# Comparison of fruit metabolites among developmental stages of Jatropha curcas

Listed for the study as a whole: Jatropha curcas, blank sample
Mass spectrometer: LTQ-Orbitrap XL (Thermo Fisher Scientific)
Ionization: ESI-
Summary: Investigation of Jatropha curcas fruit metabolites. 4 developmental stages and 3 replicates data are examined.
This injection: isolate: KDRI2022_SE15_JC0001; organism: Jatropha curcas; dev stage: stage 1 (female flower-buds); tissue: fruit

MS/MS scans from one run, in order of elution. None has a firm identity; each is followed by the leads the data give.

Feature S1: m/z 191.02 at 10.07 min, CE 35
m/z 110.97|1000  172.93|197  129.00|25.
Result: Likely inorganic or metal-containing ion.

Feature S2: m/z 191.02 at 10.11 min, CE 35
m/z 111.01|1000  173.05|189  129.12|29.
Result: Tentatively Citric acid, O=C(O)CC(O)(CC(=O)O)C(=O)O or a related isomer (C6H8O7, [M-H]-).
Possible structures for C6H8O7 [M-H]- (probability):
  Citric acid, O=C(O)CC(O)(CC(=O)O)C(=O)O: 0.47
  not listed: 0.53

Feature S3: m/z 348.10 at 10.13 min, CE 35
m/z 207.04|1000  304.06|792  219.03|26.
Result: Tentatively Ampicillin, CC1(C)SC2C(NC(=O)C(N)c3ccccc3)C(=O)N2C1C(=O)O or a related isomer (C16H19N3O4S, [M-H]-). A better scan would help confirm this.
Possible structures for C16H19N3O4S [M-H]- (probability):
  Ampicillin, CC1(C)SC2C(NC(=O)C(N)c3ccccc3)C(=O)N2C1C(=O)O: 0.68
  Penicillin T, CC1(C)SC2C(NC(=O)Cc3ccc(N)cc3)C(=O)N2C1C(=O)O: 0.03
  not listed: 0.29

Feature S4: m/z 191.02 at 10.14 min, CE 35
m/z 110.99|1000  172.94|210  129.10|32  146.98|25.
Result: Likely inorganic or metal-containing ion.

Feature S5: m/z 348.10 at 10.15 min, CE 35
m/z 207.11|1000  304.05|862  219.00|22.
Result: Best ion formula, uncertain: C16H18N3O4S-. A better scan would help confirm this.

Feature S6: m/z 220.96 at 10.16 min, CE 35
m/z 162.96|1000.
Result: The ion is C8H5Cl2O3-. The selected precursor is its M+2 isotope peak.

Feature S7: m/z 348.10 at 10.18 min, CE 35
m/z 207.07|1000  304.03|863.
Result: Tentatively Ampicillin, CC1(C)SC2C(NC(=O)C(N)c3ccccc3)C(=O)N2C1C(=O)O or a related isomer (C16H19N3O4S, [M-H]-). A better scan would help confirm this.
Possible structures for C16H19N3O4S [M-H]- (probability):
  Ampicillin, CC1(C)SC2C(NC(=O)C(N)c3ccccc3)C(=O)N2C1C(=O)O: 0.54
  Penicillin T, CC1(C)SC2C(NC(=O)Cc3ccc(N)cc3)C(=O)N2C1C(=O)O: 0.04
  not listed: 0.42

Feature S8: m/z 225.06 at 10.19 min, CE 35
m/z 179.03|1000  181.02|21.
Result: Best ion formula, uncertain: C7H13O8-. This ion alone may not settle the call.

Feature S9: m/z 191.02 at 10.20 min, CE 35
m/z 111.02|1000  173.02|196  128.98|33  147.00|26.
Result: Best ion formula, uncertain: C6H7O7-. A better scan would help confirm this.

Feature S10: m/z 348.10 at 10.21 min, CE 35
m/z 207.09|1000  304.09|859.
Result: Tentatively Ampicillin, CC1(C)SC2C(NC(=O)C(N)c3ccccc3)C(=O)N2C1C(=O)O or a related isomer (C16H19N3O4S, [M-H]-). A better scan would help confirm this.
Possible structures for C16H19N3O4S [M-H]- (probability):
  Ampicillin, CC1(C)SC2C(NC(=O)C(N)c3ccccc3)C(=O)N2C1C(=O)O: 0.54
  Penicillin T, CC1(C)SC2C(NC(=O)Cc3ccc(N)cc3)C(=O)N2C1C(=O)O: 0.04
  not listed: 0.42

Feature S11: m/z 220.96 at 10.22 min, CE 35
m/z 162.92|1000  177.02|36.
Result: The ion is C8H5Cl2O3-. The selected precursor is its M+2 isotope peak.

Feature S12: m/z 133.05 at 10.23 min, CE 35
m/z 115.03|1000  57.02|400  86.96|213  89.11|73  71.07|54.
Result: Best ion formula, uncertain: C5H9O4-.

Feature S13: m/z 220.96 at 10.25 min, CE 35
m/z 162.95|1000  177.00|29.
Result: The ion is C8H5Cl2O3-. The selected precursor is its M+2 isotope peak.

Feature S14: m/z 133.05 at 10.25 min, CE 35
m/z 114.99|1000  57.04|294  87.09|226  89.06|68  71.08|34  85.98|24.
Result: Best ion formula, uncertain: C5H9O4-. This ion alone may not settle the call.

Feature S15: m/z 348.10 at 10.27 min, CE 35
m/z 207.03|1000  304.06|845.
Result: Tentatively Ampicillin, CC1(C)SC2C(NC(=O)C(N)c3ccccc3)C(=O)N2C1C(=O)O or a related isomer (C16H19N3O4S, [M-H]-). A better scan would help confirm this.
Possible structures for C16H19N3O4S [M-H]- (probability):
  Ampicillin, CC1(C)SC2C(NC(=O)C(N)c3ccccc3)C(=O)N2C1C(=O)O: 0.54
  Penicillin T, CC1(C)SC2C(NC(=O)Cc3ccc(N)cc3)C(=O)N2C1C(=O)O: 0.04
  not listed: 0.42

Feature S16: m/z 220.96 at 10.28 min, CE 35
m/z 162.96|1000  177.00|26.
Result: The ion is C8H5Cl2O3-. The selected precursor is its M+2 isotope peak.

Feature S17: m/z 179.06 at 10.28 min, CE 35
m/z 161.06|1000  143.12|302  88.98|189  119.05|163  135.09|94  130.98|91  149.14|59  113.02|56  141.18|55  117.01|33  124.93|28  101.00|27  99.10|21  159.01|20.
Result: Best ion formula, uncertain: C6H11O6-. A better scan would help confirm this.

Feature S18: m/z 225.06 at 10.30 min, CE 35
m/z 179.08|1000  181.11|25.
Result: Best ion formula, uncertain: C7H13O8-. This ion alone may not settle the call.

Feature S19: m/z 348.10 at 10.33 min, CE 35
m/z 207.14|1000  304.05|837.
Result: Best ion formula, uncertain: C16H18N3O4S-. A better scan would help confirm this.
